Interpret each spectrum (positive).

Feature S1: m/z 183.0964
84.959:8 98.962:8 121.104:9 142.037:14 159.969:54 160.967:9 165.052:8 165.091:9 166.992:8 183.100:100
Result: Likely inorganic or metal-containing ion. A better scan would help confirm this. (p = 0.72). Observed at 76 s.

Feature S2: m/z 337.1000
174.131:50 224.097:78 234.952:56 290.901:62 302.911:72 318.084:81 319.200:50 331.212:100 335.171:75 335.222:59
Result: Ion formula probably C18H18NaO5+. Another ion of the same compound would help confirm this. Observed at 83 s.

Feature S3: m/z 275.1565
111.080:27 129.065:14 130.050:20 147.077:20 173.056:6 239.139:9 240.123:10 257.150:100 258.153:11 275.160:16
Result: Tentatively N(2)-(3-hydroxy-3-methylhexanoyl)-glutamine, CCCC(C)(O)CC(=O)NC(CCC(N)=O)C(=O)O (C12H22N2O5, [M+H]+). (p = 0.60). Observed at 120 s.
Peaks: m/z 111.080 C7H11O+ (loss of C5H12N2O4); m/z 129.065 C5H9N2O2+ (loss of C7H14O3); m/z 130.050 C5H8NO3+ (loss of C7H15NO2); m/z 147.077 C5H11N2O3+ (loss of C7H12O2); m/z 173.056 C6H9N2O4+ (loss of C6H14O); m/z 239.139 C12H19N2O3+ (loss of 2 H2O); m/z 240.123 C12H18NO4+ (loss of H2O + NH3); m/z 257.150 C12H21N2O4+ (loss of H2O); m/z 275.160 C12H23N2O5+ precursor
Possible structures for C12H22N2O5 [M+H]+ (probability): N(2)-(3-hydroxy-3-methylhexanoyl)-glutamine, CCCC(C)(O)CC(=O)NC(CCC(N)=O)C(=O)O 60%; not listed 40%

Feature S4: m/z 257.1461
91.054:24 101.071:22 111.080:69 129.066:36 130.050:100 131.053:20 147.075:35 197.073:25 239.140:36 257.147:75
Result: Ion C12H21N2O4+, likely [M+H]+ of C12H20N2O4; structure open. Class: Carboxylic acids and derivatives. A better scan would help confirm this. (p = 0.73). Observed at 120 s.
Peaks: m/z 91.054 C7H7+ (loss of C5H14N2O4); m/z 101.071 C4H9N2O+ (loss of C8H12O3); m/z 111.080 C7H11O+ (loss of C5H10N2O3); m/z 129.066 C5H9N2O2+ (loss of C7H12O2); m/z 130.050 C5H8NO3+ (loss of C7H13NO); m/z 147.075 C5H11N2O3+ (loss of C7H10O); m/z 239.140 C12H19N2O3+ (loss of H2O); m/z 257.147 C12H21N2O4+ precursor
Possible structures for C12H20N2O4 [M+H]+ (probability): N(2)-[(2E)-3-methylhex-2-enoyl]-glutamine, CCCC(C)=CC(=O)NC(CCC(N)=O)C(=O)O 7%; 5-amino-2-(hept-2-enoylamino)-5-oxopentanoic acid, CCCCC=CC(=O)NC(CCC(N)=O)C(=O)O (in silico) 4%; not listed 89%

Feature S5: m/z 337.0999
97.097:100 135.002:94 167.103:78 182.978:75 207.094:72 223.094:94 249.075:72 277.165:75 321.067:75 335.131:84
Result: Ion formula probably C18H18NaO5+. Another ion of the same compound would help confirm this. Observed at 121 s.

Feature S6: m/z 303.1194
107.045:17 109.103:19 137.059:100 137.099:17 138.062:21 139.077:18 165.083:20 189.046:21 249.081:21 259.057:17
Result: Ion formula probably C17H19O5+. A better scan would help confirm this. Some main peaks are unassigned, so the spectrum may be mixed. Observed at 131 s.

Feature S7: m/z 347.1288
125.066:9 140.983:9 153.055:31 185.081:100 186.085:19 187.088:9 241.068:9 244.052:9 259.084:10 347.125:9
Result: Ion C15H23O9+, likely [M+H]+ of C15H22O9; structure open. A better scan would help confirm this. (p = 0.79). Observed at 137 s.
Peaks: m/z 153.055 C8H9O3+ (loss of C7H14O6); m/z 185.081 C9H13O4+ (loss of C6H10O5); m/z 241.068 C11H13O6+ (loss of C4H10O3); m/z 259.084 C11H15O7+ (loss of C4H8O2)

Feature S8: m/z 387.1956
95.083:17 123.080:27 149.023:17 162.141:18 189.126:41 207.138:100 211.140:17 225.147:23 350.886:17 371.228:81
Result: Formula: undetermined. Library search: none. Observed at 147 s.

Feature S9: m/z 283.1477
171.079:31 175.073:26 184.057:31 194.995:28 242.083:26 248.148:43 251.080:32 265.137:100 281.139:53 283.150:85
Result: Precursor loses H2O to 265.137. Formula: undetermined. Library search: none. Observed at 153 s.

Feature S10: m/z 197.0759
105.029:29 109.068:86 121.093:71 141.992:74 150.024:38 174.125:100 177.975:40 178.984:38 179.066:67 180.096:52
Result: Ion formula probably C8H14NaO4+. A better scan would help confirm this. Observed at 154 s.

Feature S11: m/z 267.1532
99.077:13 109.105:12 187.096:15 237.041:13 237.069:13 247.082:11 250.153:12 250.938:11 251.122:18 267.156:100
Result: Ion formula probably C13H24NaO4+. A better scan would help confirm this. Observed at 156 s.

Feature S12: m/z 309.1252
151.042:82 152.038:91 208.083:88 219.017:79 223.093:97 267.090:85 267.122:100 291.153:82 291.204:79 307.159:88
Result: Formula: undetermined. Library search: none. Observed at 161 s.

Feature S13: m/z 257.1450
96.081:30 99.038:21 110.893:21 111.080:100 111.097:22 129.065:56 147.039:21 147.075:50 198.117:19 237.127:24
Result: Fragments with one fitting formula: 147.075 C5H11N2O3+. Formula: undetermined. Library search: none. Observed at 167 s.

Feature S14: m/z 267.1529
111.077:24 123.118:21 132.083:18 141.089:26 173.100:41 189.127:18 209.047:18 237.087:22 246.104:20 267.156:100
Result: Fragments with one fitting formula: 123.118 C9H15+. Formula: undetermined. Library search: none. Observed at 170 s.

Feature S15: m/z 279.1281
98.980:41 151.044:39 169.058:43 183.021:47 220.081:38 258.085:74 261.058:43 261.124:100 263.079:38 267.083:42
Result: Ion formula probably C12H20N2NaO4+. A better scan would help confirm this. Observed at 171 s.

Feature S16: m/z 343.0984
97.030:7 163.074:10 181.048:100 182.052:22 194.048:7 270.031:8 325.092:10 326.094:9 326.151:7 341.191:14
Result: Ion formula probably C15H19O9+. A better scan would help confirm this. (p = 0.83). Observed at 173 s.
Peaks: m/z 97.030 C5H5O2+; m/z 163.074 C10H11O2+ (loss of C5H8O7); m/z 181.048 C9H9O4+ (loss of C6H10O5); m/z 325.092 C15H17O8+ (loss of H2O)

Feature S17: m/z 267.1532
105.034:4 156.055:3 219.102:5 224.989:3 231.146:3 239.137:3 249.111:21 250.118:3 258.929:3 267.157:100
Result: Ion formula C13H24NaO4+; adduct and structure open. A better scan would help confirm this. Observed at 175 s.

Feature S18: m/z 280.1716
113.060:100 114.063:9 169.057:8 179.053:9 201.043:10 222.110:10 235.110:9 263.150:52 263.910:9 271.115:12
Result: Ion formula probably C12H26NO6+. A better scan would help confirm this. (p = 0.69). Observed at 184 s.
Peaks: m/z 113.060 C6H9O2+ (loss of C6H17NO4); m/z 179.053 C6H11O6+ (loss of C6H15N); m/z 263.150 C12H23O6+ (loss of NH3)

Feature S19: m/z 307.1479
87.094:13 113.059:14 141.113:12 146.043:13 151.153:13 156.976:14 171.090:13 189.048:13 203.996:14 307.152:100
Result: Ion formula probably C15H24NaO5+. Another ion of the same compound would help confirm this. Some main peaks are unassigned, so the spectrum may be mixed. Observed at 184 s.

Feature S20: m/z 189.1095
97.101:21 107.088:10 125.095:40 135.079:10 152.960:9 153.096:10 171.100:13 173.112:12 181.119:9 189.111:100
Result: Ion formula C9H17O4+; adduct and structure open. A better scan would help confirm this. Observed at 188 s.

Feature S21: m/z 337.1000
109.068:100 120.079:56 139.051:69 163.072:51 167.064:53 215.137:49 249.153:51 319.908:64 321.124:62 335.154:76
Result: Ion formula C18H18NaO5+; adduct and structure open. Another ion of the same compound would help confirm this. Observed at 188 s.

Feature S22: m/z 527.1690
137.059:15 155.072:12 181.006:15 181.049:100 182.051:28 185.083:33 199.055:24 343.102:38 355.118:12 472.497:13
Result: Ion C24H31O13+, likely [M+H]+ of C24H30O13; structure open. A better scan would help confirm this. (p = 0.77). Observed at 198 s.
Peaks: m/z 137.059 C8H9O2+; m/z 155.072 C8H11O3+; m/z 181.049 C9H9O4+; m/z 185.083 C9H13O4+; m/z 343.102 C15H19O9+ (loss of C9H12O4)
Possible structures for C24H30O13 [M+H]+ (probability): COc1cc(C(=O)OCC2OC(Oc3cc(OC)c(OC)c(OC)c3)C(O)C(O)C2O)cc(OC)c1O 18%; COc1cc(OC)c(OC2OC(COC(=O)c3cc(OC)c(O)c(OC)c3)C(O)C(O)C2O)c(OC)c1 (in silico) 3%; not listed 79%

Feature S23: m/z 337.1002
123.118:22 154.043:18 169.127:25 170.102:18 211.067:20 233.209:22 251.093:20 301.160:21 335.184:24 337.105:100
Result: Fragments with one fitting formula: 123.118 C9H15+. Formula: undetermined. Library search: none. Observed at 202 s.

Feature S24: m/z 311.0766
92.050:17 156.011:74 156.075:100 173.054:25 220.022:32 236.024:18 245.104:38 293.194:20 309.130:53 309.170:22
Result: Tentatively Sulfadimethoxine, COc1cc(NS(=O)(=O)c2ccc(N)cc2)nc(OC)n1 (C12H14N4O4S, [M+H]+). A better scan would help confirm this. (p = 0.55). Observed at 206 s.
Peaks: m/z 92.050 C6H6N+; m/z 156.011 C6H6NO2S+ (loss of C6H9N3O2); m/z 156.075 C6H10N3O2+ (loss of C6H5NO2S); m/z 173.054 C6H9N2O4+ (loss of C6H6N2S); m/z 245.104 C12H13N4O2+ (loss of H2O2S)
Possible structures for C12H14N4O4S [M+H]+ (probability): Sulfadimethoxine, COc1cc(NS(=O)(=O)c2ccc(N)cc2)nc(OC)n1 55%; sulphamoprine, COc1cc(OC)nc(NS(=O)(=O)c2ccc(N)cc2)n1 17%; Sulfadoxine, COc1ncnc(NS(=O)(=O)c2ccc(N)cc2)c1OC 12%; not listed 16%

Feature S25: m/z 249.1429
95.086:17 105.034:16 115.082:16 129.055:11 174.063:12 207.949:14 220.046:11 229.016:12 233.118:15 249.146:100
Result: Ion formula probably C13H22NaO3+. Another ion of the same compound would help confirm this. Observed at 208 s.

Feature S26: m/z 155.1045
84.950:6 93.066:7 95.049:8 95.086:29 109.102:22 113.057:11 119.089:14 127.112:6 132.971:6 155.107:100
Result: Precursor loses C3H6 to 113.057. Formula: undetermined. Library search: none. Observed at 213 s.

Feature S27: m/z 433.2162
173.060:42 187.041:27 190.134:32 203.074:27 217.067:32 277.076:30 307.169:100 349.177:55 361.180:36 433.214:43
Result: Ion formula probably C24H33O7+. A better scan would help confirm this. Some main peaks are unassigned, so the spectrum may be mixed. Observed at 218 s.

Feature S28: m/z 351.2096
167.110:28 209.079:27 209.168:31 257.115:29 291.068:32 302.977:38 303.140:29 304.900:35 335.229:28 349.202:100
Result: Ion formula probably C18H32NaO5+. Another ion of the same compound would help confirm this. Observed at 222 s.

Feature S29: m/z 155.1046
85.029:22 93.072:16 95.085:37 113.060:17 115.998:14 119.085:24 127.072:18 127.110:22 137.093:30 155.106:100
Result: Ion formula C9H15O2+; adduct and structure open. A better scan would help confirm this. (p = 0.94). Observed at 225 s.
Peaks: m/z 85.029 C4H5O2+ (loss of C5H10); m/z 93.072 C7H9+ (loss of C2H6O2); m/z 95.085 C7H11+ (loss of C2H4O2); m/z 113.060 C6H9O2+ (loss of C3H6); m/z 119.085 C9H11+ (loss of 2 H2O); m/z 155.106 C9H15O2+ precursor
Possible structures for C9H14O2 [M+H]+ (probability): 4-methyl-4-prop-2-enyloxan-2-one, C=CCC1(C)CCOC(=O)C1 7%; 5-pentyl-3H-furan-2-one, CCCCCC1=CCC(=O)O1 7%; Octahydrocoumarin, trans-(-)-, O=C1CCC2CCCCC2O1 7%; not listed 79%

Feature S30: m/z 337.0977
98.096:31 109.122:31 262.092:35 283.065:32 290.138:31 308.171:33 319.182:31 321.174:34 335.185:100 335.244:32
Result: Precursor loses 3 H2O to 283.065. Fragments with one fitting formula: 98.096 C6H12N+. Formula: undetermined. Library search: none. Observed at 226 s.

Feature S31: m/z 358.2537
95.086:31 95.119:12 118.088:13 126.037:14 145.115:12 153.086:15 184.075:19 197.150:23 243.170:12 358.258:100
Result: Fragments with one fitting formula: 118.088 C5H12NO2+, 95.086 C7H11+. Formula: undetermined. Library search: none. Observed at 229 s.

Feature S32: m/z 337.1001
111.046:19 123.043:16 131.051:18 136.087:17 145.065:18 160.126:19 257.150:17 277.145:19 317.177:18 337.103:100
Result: Ion formula probably C18H18NaO5+. Another ion of the same compound would help confirm this. Observed at 232 s.

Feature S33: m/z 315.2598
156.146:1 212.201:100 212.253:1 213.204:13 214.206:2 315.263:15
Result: Tentatively 2-[3-(decanoylamino)propyl-dimethylazaniumyl]acetate, CCCCCCCCCC(=O)NCCC[N+](C)(C)CC(=O)[O-] (C17H34N2O3, [M+H]+). (p = 0.53). Observed at 241 s.
Peaks: m/z 212.201 C13H26NO+ (loss of C4H9NO2); m/z 315.263 C17H35N2O3+ precursor
Possible structures for C17H34N2O3 [M+H]+ (probability): 2-[3-(decanoylamino)propyl-dimethylazaniumyl]acetate, CCCCCCCCCC(=O)NCCC[N+](C)(C)CC(=O)[O-] 53%; not listed 47%

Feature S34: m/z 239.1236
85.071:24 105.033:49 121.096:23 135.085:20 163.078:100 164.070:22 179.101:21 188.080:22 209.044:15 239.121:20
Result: Precursor loses C2H4O2 to 179.101. Fragments with one fitting formula: 121.096 C4H13N2O2+. Formula: undetermined. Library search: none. Observed at 245 s.

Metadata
Organism: Homo sapiens
Acquired on: maXis
Preparation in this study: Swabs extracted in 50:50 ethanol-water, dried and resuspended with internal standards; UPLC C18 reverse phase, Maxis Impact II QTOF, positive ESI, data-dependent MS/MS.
Clinical group: healthy
Material: skin swab, armpit
Method: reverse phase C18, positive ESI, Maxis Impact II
Time: Week 4
Data set: Lululemon clothes study
